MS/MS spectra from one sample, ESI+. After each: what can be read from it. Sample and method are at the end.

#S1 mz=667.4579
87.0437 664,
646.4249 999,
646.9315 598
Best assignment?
Tentative composition C41H63O7+. tR 580 s.

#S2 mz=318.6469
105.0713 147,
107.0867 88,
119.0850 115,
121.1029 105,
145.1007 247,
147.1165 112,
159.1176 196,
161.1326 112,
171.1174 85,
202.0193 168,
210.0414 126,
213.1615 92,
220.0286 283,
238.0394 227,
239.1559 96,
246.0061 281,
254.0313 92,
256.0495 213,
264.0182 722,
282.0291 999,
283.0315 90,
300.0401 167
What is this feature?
No formula scored well. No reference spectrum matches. tR 380 s.

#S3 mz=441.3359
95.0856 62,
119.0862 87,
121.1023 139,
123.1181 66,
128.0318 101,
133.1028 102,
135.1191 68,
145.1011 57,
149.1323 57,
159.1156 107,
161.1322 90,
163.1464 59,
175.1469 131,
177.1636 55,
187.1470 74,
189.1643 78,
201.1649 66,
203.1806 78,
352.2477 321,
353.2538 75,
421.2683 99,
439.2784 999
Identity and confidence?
Tentative composition C29H45O3+. Much of the strong signal is not assigned to this ion. tR 407 s.

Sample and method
Species: Mus musculus
Instrument: maXis
Preparation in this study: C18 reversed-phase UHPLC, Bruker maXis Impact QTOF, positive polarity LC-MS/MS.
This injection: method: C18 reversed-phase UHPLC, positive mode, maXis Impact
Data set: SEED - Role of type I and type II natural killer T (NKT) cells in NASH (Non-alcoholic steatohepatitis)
